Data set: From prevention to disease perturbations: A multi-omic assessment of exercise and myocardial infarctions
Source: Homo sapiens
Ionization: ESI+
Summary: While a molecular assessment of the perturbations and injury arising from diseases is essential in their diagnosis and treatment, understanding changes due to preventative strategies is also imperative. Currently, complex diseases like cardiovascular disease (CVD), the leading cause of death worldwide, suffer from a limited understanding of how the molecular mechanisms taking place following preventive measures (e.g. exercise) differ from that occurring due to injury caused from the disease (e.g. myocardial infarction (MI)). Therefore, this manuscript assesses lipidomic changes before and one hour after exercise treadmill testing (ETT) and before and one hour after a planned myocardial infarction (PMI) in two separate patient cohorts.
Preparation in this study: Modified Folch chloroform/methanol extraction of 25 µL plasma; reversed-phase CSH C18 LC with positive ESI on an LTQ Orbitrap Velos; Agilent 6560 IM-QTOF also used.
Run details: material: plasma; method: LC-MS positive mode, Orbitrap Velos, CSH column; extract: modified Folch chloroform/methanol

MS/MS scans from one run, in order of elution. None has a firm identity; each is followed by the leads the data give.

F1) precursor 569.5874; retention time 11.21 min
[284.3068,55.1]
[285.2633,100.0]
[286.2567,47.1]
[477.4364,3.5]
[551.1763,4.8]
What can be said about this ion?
Ion formula probably C36H75N2O2+. The selected precursor is its M+2 isotope peak.

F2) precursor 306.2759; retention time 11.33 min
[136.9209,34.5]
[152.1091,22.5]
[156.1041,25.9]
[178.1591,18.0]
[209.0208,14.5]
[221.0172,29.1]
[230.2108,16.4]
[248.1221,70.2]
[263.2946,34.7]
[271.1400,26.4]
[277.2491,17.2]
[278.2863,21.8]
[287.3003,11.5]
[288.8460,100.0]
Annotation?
Ion formula probably C18H37NNaO+. This ion alone may not settle the call.

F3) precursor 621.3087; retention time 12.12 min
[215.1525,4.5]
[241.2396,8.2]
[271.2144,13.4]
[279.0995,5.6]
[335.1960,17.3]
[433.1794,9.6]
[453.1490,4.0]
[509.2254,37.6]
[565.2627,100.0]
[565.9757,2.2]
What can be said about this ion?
Composition C33H51O7P2+; not identified further. This scan alone may not settle the call.

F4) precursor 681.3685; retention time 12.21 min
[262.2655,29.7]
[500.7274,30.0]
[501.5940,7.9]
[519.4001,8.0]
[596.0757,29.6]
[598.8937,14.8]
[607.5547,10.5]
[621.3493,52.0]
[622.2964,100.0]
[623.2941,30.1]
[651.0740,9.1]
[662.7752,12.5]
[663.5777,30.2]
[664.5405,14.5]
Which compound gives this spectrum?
Mass differences fit C3H9N to 622.2964, C2H4O2 to 621.3493.

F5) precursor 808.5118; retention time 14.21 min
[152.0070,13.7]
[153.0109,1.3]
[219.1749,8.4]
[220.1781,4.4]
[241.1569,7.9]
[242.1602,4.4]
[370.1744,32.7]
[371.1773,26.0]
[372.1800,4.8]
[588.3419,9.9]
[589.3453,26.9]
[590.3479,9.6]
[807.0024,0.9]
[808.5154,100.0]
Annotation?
Ion formula probably C48H69N3NaO6+. The selected precursor is its M+2 isotope peak.

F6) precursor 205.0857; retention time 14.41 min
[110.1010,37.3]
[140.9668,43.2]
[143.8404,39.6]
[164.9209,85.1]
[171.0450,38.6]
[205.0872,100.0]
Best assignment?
Ion formula probably C12H13O3+. This scan alone may not settle the call.

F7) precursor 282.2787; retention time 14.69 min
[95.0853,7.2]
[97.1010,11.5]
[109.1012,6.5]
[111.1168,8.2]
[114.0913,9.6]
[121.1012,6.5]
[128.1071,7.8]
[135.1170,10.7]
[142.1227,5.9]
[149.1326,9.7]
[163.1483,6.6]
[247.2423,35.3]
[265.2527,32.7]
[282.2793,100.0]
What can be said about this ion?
A weak lead: FA 18:1 amide, C18H35NO, [M+H]+.
Fragment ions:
  95.0853 = C7H11+
  97.1010 = C7H13+
  109.1012 = C8H13+
  111.1168 = C8H15+
  114.0913 = C6H12NO+
  121.1012 = C9H13+
  128.1071 = C7H14NO+
  135.1170 = C10H15+
  142.1227 = C8H16NO+
  149.1326 = C11H17+
  247.2423 = C18H31+ (loss of H2O + NH3)
  265.2527 = C18H33O+ (loss of NH3)
  282.2793 = C18H36NO+ (precursor)

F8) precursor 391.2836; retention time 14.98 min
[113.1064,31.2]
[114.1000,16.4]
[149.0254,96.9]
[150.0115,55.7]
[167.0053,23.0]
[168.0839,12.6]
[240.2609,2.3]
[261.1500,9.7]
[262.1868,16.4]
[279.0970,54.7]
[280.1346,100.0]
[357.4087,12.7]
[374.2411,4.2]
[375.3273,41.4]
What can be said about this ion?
Ion formula probably C24H39O4+. Some main peaks are unassigned, so the spectrum may be mixed.

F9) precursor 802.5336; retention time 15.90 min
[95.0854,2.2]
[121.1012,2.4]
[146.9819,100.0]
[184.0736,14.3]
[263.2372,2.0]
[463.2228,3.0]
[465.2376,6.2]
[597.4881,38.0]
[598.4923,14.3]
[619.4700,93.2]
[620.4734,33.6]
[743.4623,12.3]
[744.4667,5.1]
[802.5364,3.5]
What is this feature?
Composition C44H78NNaO8P+; not identified further. Likely class: Glycerophospholipids.
Fragment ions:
  146.9819 = C2H5NaO4P+
  743.4623 = C41H69NaO8P+ (loss of C3H9N)
  802.5364 = C44H78NNaO8P+ (precursor)

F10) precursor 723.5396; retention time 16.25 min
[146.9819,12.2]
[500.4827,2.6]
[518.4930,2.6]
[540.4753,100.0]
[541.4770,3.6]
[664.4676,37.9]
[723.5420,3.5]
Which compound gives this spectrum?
A weak lead: SM 34:2;O2, C39H77N2O6P, [M+Na]+.
Fragment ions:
  146.9819 = C2H5NaO4P+
  664.4676 = C36H68NNaO6P+ (loss of C3H9N)
  723.5420 = C39H77N2NaO6P+ (precursor)

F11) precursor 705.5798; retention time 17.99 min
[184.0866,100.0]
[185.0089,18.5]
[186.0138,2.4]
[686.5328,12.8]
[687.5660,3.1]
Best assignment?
Formula candidates: C40H82O7P+ (score 0.43, explains 76%).

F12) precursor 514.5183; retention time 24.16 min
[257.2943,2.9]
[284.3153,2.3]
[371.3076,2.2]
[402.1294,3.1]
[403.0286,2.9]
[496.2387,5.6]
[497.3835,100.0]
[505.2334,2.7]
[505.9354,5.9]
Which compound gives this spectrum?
Ion formula probably C32H68NO3+. This ion alone may not settle the call. Some main peaks are unassigned, so the spectrum may be mixed.

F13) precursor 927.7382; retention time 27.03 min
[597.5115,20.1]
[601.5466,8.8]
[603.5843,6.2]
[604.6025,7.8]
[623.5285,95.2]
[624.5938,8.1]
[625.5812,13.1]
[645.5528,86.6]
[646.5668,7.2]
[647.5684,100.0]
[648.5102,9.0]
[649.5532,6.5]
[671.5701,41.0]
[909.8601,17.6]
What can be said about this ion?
Composition C59H100NaO6+; not identified further. This scan alone may not settle the call.

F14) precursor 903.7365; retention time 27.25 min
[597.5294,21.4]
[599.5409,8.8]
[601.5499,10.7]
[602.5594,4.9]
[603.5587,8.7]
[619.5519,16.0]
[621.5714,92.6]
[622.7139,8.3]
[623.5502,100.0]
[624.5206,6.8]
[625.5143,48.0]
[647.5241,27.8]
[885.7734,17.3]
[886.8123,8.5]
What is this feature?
C57H100NaO6+; most likely C57H100O6 as [M+Na]+. No structure assigned. Likely class: Glycerolipids. This scan alone may not settle the call.
Fragment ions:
  599.5409 = C40H71O3+
  601.5499 = C38H74NaO3+
  625.5143 = C39H70NaO4+

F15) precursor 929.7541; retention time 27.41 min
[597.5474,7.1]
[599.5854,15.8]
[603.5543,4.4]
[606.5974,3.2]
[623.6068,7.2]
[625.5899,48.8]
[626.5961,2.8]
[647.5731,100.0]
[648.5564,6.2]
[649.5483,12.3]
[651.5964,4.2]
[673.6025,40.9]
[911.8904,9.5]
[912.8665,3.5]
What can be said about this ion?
C59H102NaO6+; most likely C59H102O6 as [M+Na]+. No structure assigned. Likely class: Glycerolipids. This scan alone may not settle the call.
Fragment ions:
  597.5474 = C37H73O5+
  603.5543 = C36H75O6+
  623.6068 = C42H80NaO+

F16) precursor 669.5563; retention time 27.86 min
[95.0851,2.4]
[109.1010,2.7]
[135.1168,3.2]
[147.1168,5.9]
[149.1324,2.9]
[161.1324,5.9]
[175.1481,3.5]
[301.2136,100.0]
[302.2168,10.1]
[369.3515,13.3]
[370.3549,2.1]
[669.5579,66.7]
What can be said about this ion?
A weak lead: CE 18:3, C45H74O2, [M+Na]+.
Fragment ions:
  147.1168 = C11H15+
  161.1324 = C12H17+
  301.2136 = C18H30NaO2+
  369.3515 = C27H45+
  669.5579 = C45H74NaO2+ (precursor)

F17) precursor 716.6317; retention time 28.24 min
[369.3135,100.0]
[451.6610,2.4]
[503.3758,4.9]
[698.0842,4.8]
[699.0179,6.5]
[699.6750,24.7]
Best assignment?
Formula candidates: C49H82NO2+ (score 0.29, explains 35%).

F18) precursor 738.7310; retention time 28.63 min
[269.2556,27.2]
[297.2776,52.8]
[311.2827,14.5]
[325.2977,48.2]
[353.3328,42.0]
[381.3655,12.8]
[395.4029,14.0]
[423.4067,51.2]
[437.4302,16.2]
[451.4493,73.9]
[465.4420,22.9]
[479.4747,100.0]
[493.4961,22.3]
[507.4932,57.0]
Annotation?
Ion formula probably C47H96NO4+. Some main peaks are unassigned, so the spectrum may be mixed.
